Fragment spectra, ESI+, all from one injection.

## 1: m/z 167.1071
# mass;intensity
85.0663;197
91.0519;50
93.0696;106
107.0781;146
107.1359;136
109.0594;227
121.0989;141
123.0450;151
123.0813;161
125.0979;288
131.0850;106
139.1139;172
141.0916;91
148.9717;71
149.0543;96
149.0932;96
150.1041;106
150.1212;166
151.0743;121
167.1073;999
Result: Best ion formula, uncertain: C10H15O2+. (p = 0.86). tR 186 s.
Candidates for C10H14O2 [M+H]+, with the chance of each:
  14% 2-(4-methyl-6-oxocyclohexen-1-yl)propanal, CC1CC=C(C(C)C=O)C(=O)C1
  9% 2-hydroxy-4,4,6-trimethylcyclohexa-2,5-diene-1-carbaldehyde, CC1=CC(C)(C)C=C(O)C1C=O
  6% 3-prop-1-en-2-yl-2-propyl-2H-furan-5-one, C=C(C)C1=CC(=O)OC1CCC
  4% 2-butyl-3-ethenyl-2H-furan-5-one, C=CC1=CC(=O)OC1CCCC
  67% other
Assigned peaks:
  85.0663 = C5H9O+ loss of C5H6O
  93.0696 = C7H9+ loss of C3H6O2
  123.0450 = C7H7O2+ loss of C3H8
  123.0813 = C8H11O+ loss of C2H4O
  125.0979 = C8H13O+ loss of C2H2O
  131.0850 = C10H11+ loss of 2 H2O
  141.0916 = C8H13O2+ loss of C2H2
  151.0743 = C9H11O2+ loss of CH4
  167.1073 = precursor

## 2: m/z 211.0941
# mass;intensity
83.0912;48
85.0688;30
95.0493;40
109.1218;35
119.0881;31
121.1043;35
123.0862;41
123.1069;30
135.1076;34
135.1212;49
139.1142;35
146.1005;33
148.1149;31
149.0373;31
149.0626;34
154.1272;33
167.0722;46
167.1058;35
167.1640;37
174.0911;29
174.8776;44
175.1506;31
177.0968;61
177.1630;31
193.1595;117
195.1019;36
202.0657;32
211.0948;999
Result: Best ion formula, uncertain: C11H15O4+. This scan alone may not settle the call. tR 186 s.

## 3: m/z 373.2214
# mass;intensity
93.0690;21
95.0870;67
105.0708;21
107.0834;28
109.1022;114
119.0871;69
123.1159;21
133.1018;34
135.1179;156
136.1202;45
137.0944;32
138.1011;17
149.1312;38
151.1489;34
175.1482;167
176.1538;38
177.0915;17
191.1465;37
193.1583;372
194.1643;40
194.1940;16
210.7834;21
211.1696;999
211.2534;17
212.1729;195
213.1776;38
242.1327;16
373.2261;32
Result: [M+H]+ of C19H32O7; a weak lead is CC1=C(CCC(C)OC2OC(CO)C(O)C(O)C2O)C(C)(C)CC(=O)C1 or something close to it. Likely class: Fatty Acyls. (p = 0.55). tR 187 s.
Candidates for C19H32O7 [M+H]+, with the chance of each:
  55% CC1=C(CCC(C)OC2OC(CO)C(O)C(O)C2O)C(C)(C)CC(=O)C1
  45% other
Assigned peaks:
  95.0870 = C7H11+
  109.1022 = C8H13+
  119.0871 = C9H11+
  135.1179 = C10H15+
  175.1482 = C13H19+ loss of C6H14O7
  193.1583 = C13H21O+ loss of C6H12O6
  211.1696 = C13H23O2+ loss of C6H10O5
  373.2261 = precursor

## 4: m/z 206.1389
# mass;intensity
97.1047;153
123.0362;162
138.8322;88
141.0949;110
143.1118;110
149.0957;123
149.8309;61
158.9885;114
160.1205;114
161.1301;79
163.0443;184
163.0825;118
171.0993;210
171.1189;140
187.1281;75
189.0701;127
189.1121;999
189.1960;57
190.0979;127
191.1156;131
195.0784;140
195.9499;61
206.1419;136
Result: The ion is C9H20NO4+. This scan alone may not settle the call. tR 187 s.

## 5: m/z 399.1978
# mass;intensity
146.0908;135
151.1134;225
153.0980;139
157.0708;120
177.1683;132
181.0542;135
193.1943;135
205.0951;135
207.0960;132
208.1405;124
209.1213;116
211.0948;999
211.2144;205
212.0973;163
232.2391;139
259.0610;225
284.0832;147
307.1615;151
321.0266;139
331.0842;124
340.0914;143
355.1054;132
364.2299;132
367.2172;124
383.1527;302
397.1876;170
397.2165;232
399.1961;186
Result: The ion is C18H32NaO8+. This ion alone may not settle the call. Much of the strong signal is not assigned to this ion. tR 187 s.

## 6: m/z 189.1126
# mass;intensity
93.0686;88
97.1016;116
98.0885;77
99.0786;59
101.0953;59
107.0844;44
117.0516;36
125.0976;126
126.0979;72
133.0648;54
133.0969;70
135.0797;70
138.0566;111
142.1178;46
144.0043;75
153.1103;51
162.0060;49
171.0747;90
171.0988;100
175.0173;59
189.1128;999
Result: C9H17O4+; most likely C9H16O4 as [M+H]+. No structure assigned. tR 188 s.

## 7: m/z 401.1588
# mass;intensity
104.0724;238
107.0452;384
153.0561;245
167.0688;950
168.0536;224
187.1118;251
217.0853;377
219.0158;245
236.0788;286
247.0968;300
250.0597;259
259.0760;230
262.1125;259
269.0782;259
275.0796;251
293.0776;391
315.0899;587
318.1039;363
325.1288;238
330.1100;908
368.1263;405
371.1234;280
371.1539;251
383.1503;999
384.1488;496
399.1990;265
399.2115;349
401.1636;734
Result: Best ion formula, uncertain: C22H25O7+. This scan alone may not settle the call. (p = 0.82). tR 188 s.
Candidates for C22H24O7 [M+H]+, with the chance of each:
  7% Cc1c(O)c(C(=O)C(C)C)c2oc3c(C(=O)C(C)C)c(O)c(C)c(O)c3c2c1O
  4% Cc1c(O)c(C(=O)C(C)C)c(O)c2c1oc1c(C)c(O)c(C(=O)C(C)C)c(O)c12
  89% other
Assigned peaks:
  153.0561 = C8H9O3+
  167.0688 = C9H11O3+
  187.1118 = C13H15O+
  217.0853 = C13H13O3+ loss of C9H12O4
  247.0968 = C14H15O4+ loss of C8H10O3
  269.0782 = C16H13O4+ loss of C6H12O3
  315.0899 = C17H15O6+ loss of C5H10O
  325.1288 = C16H21O7+ loss of C6H4
  383.1503 = C22H23O6+ loss of H2O
  401.1636 = precursor

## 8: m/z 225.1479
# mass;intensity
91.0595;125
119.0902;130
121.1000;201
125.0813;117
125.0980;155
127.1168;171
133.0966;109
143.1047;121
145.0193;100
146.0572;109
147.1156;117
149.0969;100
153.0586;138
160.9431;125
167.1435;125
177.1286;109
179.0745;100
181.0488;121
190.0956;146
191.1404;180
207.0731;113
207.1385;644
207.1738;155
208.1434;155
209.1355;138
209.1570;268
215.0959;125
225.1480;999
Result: Best ion formula, uncertain: C13H21O3+. tR 189 s.

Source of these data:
Organism: Homo sapiens
MS platform: maXis
Study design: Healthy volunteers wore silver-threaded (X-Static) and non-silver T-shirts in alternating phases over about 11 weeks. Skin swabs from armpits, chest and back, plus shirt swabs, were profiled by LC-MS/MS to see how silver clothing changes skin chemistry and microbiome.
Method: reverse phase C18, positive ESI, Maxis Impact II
Clinical group: healthy
Time: Week 9
Material: skin swab, lower back
Title: Lululemon clothes study
